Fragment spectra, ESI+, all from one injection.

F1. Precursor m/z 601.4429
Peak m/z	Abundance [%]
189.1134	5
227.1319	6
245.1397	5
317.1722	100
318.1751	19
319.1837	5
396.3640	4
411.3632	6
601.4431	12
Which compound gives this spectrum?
Best ion formula, uncertain: C37H61O6+. A better scan would help confirm this. RT = 9.0 min

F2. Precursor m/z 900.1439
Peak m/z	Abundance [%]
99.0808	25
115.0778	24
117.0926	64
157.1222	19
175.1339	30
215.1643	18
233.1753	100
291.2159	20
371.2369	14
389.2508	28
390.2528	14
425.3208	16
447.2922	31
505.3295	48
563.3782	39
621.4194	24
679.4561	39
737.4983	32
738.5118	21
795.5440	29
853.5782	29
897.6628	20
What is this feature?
Fragments with one fitting formula: 99.0808 C6H11O+. No confident formula. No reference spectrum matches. RT = 9.0 min

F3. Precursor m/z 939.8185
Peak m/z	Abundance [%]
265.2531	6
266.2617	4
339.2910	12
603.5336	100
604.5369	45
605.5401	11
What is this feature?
Best ion formula, uncertain: C57H111O9+. This ion alone may not settle the call. Much of the strong signal is not assigned to this ion. RT = 9.0 min

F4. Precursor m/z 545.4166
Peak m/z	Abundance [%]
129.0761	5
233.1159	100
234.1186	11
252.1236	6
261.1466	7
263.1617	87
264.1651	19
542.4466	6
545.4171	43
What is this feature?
Best ion formula, uncertain: C34H57O5+. A better scan would help confirm this. RT = 9.1 min

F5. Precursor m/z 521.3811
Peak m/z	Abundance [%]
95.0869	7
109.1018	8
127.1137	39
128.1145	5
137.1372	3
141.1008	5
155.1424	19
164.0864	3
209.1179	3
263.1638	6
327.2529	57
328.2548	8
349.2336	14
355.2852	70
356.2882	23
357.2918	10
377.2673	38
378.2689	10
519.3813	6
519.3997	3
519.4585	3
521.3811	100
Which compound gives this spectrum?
Best ion formula, uncertain: C29H54NaO6+. RT = 9.1 min

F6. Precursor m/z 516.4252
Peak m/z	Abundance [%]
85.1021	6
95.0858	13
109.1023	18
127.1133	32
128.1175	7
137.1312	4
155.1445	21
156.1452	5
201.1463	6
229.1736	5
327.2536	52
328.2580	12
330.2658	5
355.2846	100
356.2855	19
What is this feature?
Ion C29H58NO6+, likely [M+NH4]+ of C29H54O6; structure open. Likely class: Glycerolipids. A better scan would help confirm this. (p = 0.91). RT = 9.1 min

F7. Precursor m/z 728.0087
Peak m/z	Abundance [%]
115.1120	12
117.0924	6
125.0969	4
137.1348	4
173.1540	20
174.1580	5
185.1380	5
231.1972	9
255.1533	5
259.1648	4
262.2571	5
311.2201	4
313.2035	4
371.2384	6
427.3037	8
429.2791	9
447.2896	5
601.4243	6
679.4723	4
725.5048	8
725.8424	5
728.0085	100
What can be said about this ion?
Fragments with one fitting formula: 125.0969 C8H13O+, 115.1120 C7H15O+. No confident formula. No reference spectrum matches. RT = 9.2 min

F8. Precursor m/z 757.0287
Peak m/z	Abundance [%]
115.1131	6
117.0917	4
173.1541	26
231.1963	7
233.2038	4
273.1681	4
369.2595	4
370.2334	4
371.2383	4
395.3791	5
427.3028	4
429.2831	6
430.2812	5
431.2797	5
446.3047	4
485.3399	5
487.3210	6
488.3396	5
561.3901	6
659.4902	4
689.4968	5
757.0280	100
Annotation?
Fragments with one fitting formula: 173.1541 C10H21O2+, 117.0917 C6H13O2+. No confident formula. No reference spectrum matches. RT = 9.3 min

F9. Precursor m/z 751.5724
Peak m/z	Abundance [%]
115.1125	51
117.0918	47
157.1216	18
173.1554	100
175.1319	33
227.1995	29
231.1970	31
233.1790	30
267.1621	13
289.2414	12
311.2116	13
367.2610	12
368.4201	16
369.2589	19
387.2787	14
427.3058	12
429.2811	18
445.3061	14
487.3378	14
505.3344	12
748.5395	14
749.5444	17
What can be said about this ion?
Fragments with one fitting formula: 117.0918 C6H13O2+, 115.1125 C7H15O+. No confident formula. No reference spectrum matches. RT = 9.3 min

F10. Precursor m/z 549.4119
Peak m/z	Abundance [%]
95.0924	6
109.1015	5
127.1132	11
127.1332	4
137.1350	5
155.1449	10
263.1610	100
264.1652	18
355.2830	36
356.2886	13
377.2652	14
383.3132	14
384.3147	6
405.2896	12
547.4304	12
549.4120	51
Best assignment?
Best ion formula, uncertain: C31H58NaO6+. RT = 9.5 min

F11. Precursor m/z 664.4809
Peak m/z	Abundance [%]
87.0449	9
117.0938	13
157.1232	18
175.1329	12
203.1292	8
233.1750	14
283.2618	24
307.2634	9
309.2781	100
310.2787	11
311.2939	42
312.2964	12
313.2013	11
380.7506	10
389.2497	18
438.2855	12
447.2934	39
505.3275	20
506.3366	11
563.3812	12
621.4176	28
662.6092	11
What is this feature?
Fragments with one fitting formula: 157.1232 C9H17O2+, 87.0449 C4H7O2+. No confident formula. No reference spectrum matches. RT = 9.6 min

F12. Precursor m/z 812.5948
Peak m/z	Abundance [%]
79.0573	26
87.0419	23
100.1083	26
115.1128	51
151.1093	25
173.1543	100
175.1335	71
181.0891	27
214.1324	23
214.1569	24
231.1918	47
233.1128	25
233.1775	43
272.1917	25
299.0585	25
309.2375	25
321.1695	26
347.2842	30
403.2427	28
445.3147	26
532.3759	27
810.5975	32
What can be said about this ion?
Fragments with one fitting formula: 173.1543 C10H21O2+, 115.1128 C7H15O+. No confident formula. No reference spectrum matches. RT = 9.7 min

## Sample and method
Source: Homo sapiens
MS platform: maXis
Study design: Skin swab metabolomics from transplant recipients on immunosuppressant therapy. Swabs were taken from face, hand and axilla at two visits (clinic ). The design supports comparing body sites within the same subjects.
Method: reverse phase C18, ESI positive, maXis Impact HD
Side: Right
Clinical group: transplant recipients, chronic illness
Time: clinic visit
Treatment: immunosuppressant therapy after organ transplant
Material: hand skin swab
Extract: methanol 100%
Title: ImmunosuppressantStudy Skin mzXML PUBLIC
